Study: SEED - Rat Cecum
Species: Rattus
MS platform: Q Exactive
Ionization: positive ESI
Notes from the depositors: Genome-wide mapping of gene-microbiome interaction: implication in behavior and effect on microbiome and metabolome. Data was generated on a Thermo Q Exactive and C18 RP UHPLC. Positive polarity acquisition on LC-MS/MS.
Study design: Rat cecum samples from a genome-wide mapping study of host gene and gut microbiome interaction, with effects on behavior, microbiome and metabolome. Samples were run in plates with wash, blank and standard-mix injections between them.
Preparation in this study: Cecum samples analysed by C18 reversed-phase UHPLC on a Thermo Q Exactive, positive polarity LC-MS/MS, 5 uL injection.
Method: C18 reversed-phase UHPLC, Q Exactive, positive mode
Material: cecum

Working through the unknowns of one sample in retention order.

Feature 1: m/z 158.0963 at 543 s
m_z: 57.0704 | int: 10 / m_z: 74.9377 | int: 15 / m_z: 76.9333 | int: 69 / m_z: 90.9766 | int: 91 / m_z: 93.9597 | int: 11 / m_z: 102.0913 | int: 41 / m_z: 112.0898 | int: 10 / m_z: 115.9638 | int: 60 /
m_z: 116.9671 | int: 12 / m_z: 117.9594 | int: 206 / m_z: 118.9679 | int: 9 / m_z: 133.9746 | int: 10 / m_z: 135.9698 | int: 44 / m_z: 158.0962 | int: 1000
Likely inorganic or metal-containing ion. (p = 0.80)

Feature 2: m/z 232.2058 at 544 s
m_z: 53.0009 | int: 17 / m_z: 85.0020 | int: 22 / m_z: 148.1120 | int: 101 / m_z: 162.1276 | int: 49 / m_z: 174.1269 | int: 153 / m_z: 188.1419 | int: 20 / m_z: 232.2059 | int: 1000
C16H26N+; most likely C16H25N as [M+H]+. No structure assigned. (p = 0.86).
Fragment ions: 148.1120 = C10H14N+ (loss of C6H12); 162.1276 = C11H16N+ (loss of C5H10); 174.1269 = C12H16N+ (loss of C4H10); 232.2059 = C16H26N+ precursor

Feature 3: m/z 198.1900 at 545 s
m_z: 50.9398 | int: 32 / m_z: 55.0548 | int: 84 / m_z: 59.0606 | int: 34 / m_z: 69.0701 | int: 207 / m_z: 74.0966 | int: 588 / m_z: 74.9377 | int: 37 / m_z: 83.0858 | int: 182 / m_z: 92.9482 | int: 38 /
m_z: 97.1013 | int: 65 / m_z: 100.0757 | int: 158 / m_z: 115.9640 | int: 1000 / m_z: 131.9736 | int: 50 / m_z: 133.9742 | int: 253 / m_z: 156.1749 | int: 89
No confident match or formula.

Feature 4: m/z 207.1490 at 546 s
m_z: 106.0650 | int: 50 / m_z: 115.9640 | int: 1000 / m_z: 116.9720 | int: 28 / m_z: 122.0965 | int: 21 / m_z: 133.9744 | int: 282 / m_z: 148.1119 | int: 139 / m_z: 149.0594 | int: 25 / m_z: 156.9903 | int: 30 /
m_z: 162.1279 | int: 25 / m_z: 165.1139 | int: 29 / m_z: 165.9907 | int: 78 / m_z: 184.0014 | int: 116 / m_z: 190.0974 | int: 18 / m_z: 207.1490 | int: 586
Tentative composition C12H19N2O+. This ion alone may not settle the call.

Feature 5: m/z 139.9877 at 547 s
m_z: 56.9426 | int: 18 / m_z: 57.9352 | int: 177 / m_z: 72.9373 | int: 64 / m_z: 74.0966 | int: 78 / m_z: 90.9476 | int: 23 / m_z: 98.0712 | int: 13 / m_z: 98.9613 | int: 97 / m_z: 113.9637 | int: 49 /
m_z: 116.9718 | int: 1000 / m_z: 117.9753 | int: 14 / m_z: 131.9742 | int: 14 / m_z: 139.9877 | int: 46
Likely nickel adduct ion: NiC4H6N2+. (p = 0.60)

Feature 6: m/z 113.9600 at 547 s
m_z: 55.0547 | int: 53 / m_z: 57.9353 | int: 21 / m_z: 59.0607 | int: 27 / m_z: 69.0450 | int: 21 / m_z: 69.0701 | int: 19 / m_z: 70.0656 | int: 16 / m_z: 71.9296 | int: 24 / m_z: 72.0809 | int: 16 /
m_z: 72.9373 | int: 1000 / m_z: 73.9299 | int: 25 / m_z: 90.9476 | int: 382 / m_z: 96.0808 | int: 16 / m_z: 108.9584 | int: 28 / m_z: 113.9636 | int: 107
Likely inorganic or metal-containing ion. (p = 0.80)

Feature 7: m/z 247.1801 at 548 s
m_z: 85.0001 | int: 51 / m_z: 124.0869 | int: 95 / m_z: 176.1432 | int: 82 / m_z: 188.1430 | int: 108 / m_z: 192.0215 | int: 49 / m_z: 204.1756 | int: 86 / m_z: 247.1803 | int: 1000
Composition C15H23N2O+; not identified further. This scan alone may not settle the call. (p = 0.90).
Fragment ions: 176.1432 = C12H18N+ (loss of C3H5NO); 188.1430 = C13H18N+ (loss of C2H5NO); 204.1756 = C14H22N+ (loss of HNCO); 247.1803 = C15H23N2O+ precursor

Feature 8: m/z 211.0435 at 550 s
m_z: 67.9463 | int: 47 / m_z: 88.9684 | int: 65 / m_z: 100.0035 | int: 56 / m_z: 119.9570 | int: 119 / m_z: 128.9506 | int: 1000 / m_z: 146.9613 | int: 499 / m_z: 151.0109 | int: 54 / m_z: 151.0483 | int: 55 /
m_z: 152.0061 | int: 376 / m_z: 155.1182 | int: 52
Likely inorganic or metal-containing ion. (p = 0.80)

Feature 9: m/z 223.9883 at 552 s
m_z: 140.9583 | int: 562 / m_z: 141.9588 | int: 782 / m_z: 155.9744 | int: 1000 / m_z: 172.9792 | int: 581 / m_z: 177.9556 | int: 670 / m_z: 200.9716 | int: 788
Likely inorganic or metal-containing ion. (p = 0.65)

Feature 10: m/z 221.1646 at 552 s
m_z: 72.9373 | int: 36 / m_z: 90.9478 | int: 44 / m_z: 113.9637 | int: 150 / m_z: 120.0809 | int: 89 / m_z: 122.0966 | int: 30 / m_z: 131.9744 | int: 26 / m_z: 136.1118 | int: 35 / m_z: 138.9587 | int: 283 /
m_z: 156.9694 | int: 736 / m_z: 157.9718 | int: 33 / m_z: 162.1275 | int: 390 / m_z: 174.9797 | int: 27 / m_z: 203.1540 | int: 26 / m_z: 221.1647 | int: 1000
Likely inorganic or metal-containing ion. (p = 0.80)

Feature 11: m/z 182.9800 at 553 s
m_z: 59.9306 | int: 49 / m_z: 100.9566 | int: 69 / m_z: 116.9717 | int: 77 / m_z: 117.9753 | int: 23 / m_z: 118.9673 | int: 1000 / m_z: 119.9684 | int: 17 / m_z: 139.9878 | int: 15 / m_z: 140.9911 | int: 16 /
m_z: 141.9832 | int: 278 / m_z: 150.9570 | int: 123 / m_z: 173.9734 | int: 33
Likely inorganic or metal-containing ion. (p = 0.80)

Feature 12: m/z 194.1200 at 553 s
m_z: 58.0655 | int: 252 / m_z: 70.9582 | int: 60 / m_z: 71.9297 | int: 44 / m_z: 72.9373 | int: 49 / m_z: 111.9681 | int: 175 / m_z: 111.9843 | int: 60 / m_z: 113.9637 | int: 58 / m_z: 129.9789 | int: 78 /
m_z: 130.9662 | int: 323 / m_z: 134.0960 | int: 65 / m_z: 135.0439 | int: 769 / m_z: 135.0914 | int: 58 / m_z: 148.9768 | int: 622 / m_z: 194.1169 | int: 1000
C11H16NO2+; most likely C11H15NO2 as [M+H]+. No structure assigned.

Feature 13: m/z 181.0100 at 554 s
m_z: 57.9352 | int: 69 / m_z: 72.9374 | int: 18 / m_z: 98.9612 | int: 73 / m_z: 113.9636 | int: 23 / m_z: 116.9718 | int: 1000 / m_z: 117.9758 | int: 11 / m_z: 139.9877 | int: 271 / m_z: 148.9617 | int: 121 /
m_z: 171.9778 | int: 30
Likely inorganic or metal-containing ion. (p = 0.80)

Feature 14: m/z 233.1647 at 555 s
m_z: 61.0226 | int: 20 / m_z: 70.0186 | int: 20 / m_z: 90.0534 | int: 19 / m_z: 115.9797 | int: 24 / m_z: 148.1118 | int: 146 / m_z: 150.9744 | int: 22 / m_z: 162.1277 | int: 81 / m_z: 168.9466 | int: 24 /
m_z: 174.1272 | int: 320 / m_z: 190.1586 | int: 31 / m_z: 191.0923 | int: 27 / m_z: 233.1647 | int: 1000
C14H21N2O+; most likely C14H20N2O as [M+H]+. No structure assigned. (p = 0.78).
Fragment ions: 148.1118 = C10H14N+ (loss of C4H7NO); 162.1277 = C11H16N+ (loss of C3H5NO); 174.1272 = C12H16N+ (loss of C2H5NO); 190.1586 = C13H20N+ (loss of HNCO); 233.1647 = C14H21N2O+ precursor

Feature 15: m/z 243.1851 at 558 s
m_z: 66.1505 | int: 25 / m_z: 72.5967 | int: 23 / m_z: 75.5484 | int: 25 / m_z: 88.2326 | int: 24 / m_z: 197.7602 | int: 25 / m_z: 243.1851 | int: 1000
Tentative composition C16H23N2+. This ion alone may not settle the call.

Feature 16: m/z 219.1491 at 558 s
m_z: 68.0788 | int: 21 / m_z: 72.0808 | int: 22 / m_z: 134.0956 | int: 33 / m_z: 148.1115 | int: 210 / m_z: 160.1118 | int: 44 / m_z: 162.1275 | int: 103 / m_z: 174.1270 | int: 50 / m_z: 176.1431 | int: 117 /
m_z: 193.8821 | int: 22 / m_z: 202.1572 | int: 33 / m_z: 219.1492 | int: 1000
C13H19N2O+; most likely C13H18N2O as [M+H]+. No structure assigned. (p = 0.83).
Fragment ions: 72.0808 = C4H10N+; 134.0956 = C9H12N+ (loss of C4H7NO); 148.1115 = C10H14N+ (loss of C3H5NO); 160.1118 = C11H14N+ (loss of C2H5NO); 162.1275 = C11H16N+ (loss of C2H3NO); 174.1270 = C12H16N+ (loss of CH3NO); 176.1431 = C12H18N+ (loss of HNCO); 219.1492 = C13H19N2O+ precursor

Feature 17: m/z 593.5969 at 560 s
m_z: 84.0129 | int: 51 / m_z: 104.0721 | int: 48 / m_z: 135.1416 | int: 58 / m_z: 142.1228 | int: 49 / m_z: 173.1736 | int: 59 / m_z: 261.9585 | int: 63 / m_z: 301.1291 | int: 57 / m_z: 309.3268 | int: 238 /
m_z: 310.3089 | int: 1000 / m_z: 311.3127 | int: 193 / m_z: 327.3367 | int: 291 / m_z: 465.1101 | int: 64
Composition C38H77N2O2+; not identified further.

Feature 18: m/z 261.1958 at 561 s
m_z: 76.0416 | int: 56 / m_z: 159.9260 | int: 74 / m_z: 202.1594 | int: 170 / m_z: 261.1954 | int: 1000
C16H25N2O+; most likely C16H24N2O as [M+H]+. No structure assigned. (p = 0.76).
Fragment ions: 202.1594 = C14H20N+ (loss of C2H5NO); 261.1954 = C16H25N2O+ precursor

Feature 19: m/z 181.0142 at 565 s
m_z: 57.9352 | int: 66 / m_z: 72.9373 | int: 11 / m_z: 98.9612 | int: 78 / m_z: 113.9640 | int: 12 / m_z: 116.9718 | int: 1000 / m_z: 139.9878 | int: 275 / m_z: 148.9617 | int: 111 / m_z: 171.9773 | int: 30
Likely inorganic or metal-containing ion. (p = 0.80)

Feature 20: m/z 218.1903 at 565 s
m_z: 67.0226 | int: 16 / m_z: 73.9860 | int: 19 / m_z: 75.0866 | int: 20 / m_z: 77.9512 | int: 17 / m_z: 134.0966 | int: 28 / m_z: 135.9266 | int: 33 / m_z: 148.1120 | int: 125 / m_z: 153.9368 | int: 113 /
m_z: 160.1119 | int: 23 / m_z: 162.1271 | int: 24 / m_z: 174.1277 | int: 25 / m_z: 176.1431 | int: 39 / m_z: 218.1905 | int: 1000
Tentative composition C15H24N+. (p = 0.63).
Fragment ions: 134.0966 = C9H12N+ (loss of C6H12); 148.1120 = C10H14N+ (loss of C5H10); 160.1119 = C11H14N+ (loss of C4H10); 162.1271 = C11H16N+ (loss of C4H8); 174.1277 = C12H16N+ (loss of C3H8); 176.1431 = C12H18N+ (loss of C3H6); 218.1905 = C15H24N+ precursor
Chance of each structure for C15H23N [M+H]+: 3,5,5,8,8-pentamethyl-6,7-dihydronaphthalen-2-amine, Cc1cc2c(cc1N)C(C)(C)CCC2(C)C (0.21); Myrmicarin 217, CCCc1c(CC)c2n3c1CCC3CCC2 (0.15); something else (0.64)

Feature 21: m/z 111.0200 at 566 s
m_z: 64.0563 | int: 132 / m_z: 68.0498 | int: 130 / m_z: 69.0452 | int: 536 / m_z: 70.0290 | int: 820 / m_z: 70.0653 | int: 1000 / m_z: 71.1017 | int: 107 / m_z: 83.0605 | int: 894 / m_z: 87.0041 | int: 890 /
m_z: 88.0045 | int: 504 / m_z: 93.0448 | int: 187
Unassigned.

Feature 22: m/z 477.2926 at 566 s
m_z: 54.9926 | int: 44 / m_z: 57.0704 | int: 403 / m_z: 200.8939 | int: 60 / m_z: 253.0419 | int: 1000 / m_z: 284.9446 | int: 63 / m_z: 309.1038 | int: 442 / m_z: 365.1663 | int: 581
Tentative composition C28H43FO3P+. (p = 0.62).
Fragment ions: 57.0704 = C4H9+
Chance of each structure for C28H42FO3P [M+H]+: CC(C)(C)c1ccc(OP(=O)(F)Oc2ccc(C(C)(C)C)cc2C(C)(C)C)c(C(C)(C)C)c1 (0.49); something else (0.51)

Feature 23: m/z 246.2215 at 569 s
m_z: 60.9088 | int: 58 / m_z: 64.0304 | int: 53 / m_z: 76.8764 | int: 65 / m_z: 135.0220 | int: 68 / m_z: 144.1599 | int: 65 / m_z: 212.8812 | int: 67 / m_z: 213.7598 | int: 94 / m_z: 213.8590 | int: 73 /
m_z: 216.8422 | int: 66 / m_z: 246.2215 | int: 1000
Tentative composition C17H28N+. This scan alone may not settle the call.

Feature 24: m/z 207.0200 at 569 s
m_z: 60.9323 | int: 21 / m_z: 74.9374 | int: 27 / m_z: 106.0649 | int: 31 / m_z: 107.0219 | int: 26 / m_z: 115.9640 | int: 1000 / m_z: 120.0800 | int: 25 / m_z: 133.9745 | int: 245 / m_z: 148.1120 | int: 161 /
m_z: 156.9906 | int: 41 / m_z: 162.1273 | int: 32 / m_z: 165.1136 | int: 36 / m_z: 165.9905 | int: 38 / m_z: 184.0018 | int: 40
Likely inorganic or metal-containing ion. This scan alone may not settle the call. (p = 0.78)

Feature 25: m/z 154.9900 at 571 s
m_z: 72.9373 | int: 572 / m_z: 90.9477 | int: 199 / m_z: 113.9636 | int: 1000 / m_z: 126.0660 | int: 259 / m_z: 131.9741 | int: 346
Likely inorganic or metal-containing ion. (p = 0.80)

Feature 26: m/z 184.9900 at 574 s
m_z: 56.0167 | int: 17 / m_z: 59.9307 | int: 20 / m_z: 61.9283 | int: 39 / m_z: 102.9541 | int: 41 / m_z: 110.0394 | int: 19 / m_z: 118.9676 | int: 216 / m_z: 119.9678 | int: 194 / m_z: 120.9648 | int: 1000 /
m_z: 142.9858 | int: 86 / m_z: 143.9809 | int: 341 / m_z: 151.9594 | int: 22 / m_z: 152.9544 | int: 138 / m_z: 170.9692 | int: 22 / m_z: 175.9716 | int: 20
Likely inorganic or metal-containing ion. (p = 0.80)

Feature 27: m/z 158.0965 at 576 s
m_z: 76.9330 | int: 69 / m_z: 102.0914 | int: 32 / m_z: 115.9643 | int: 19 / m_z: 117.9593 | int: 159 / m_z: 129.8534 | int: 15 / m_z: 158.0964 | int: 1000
Likely inorganic or metal-containing ion. This scan alone may not settle the call. (p = 0.78)

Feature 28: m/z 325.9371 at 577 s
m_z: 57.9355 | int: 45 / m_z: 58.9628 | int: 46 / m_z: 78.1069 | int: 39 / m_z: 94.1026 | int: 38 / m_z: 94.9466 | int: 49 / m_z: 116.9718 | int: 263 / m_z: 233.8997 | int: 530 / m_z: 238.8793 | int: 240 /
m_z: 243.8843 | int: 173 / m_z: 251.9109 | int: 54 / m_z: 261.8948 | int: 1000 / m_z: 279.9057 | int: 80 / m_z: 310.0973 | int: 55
Likely inorganic or metal-containing ion. (p = 0.80)

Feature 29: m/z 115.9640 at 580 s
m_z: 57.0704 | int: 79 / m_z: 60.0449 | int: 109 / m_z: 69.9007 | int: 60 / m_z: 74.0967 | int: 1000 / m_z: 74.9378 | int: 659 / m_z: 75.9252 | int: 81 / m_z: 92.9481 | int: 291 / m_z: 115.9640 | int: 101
Likely inorganic or metal-containing ion. (p = 0.80)
